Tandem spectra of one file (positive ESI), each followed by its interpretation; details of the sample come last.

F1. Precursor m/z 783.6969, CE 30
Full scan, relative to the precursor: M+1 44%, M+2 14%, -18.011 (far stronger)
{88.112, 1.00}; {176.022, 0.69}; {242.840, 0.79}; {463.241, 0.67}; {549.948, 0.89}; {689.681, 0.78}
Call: Best ion formula, uncertain: C50H91N2O4+. This ion alone may not settle the call. (p = 0.60). Retention time: 20.0 min.
Annotated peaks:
88.112 C5H14N+
689.681 C46H89O3+ (loss of C4H2N2O)

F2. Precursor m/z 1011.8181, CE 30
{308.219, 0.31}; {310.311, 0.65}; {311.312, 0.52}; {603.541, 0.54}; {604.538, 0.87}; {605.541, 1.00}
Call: [M+H]+ of C59H112NO9P; a weak lead is CCCCCCC=CCCCCCCCC(=O)OC(COC(=O)CCCCCCCCCC=CCCCCCCCC)COP(=O)(O)OCCNC(=O)CCCCCCCCCCCCCCCCC or something close to it. What was isolated is the M+1 isotope of that ion. (p = 0.52). Retention time: 20.0 min.

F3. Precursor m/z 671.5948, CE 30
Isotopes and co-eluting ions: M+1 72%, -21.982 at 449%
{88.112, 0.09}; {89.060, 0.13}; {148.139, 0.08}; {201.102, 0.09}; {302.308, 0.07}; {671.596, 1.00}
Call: Composition C42H80NaO4+; not identified further. This ion alone may not settle the call. Retention time: 20.0 min.

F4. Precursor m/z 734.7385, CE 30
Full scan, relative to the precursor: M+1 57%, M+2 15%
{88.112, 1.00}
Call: Formula candidates: C48H96NO3+ 0.75. By mass alone: 88.112 C5H14N+. Retention time: 20.0 min.

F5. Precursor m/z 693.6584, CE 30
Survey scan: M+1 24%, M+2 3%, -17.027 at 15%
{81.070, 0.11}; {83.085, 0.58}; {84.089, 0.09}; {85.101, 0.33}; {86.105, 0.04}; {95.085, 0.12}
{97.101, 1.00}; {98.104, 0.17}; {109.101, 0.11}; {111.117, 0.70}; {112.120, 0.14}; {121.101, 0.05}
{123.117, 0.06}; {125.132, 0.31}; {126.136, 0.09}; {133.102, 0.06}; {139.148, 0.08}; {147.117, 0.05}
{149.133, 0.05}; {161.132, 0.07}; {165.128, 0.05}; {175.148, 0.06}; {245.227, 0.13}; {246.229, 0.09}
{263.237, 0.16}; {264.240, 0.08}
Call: Best ion formula, uncertain: C44H86NO4+. What was isolated is the M+1 isotope of that ion. (p = 0.87). Retention time: 20.0 min.

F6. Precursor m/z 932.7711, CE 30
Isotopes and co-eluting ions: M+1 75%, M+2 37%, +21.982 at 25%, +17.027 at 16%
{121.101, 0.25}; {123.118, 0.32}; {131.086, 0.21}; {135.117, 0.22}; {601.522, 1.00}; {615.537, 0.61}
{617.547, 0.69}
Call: Best ion formula, uncertain: C60H102NO6+. (p = 0.76). Retention time: 20.0 min.
Annotated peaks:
121.101 C9H13+
131.086 C10H11+
135.117 C10H15+
601.522 C42H67NO+•
615.537 C43H69NO+•

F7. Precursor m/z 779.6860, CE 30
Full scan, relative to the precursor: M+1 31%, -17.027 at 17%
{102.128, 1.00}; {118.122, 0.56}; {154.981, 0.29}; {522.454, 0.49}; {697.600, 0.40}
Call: Best ion formula, uncertain: C47H91N2O6+. This ion alone may not settle the call. (p = 0.57). Retention time: 20.0 min.
Annotated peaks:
102.128 C6H16N+
118.122 C6H16NO+
697.600 C45H79NO4+•

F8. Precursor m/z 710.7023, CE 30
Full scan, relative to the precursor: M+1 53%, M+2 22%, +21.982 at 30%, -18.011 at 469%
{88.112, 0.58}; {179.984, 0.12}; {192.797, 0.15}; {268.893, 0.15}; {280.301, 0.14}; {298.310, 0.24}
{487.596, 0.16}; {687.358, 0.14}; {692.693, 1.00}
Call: Composition C45H92NO4+; not identified further. Retention time: 20.0 min.

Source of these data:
Species: Caenorhabditis elegans
MS platform: Thermo Orbitrap ID-X Tribrid
This injection: material: whole worms (day 1 adults); time: day 1 adult; method: positive mode lipidomics, C18; genotype: osm-8(dr170) ptr-23(dr180) double mutant; medium: NGM plates with OP50, 51 mM NaCl; sample source: C.Elegans tissue
Study: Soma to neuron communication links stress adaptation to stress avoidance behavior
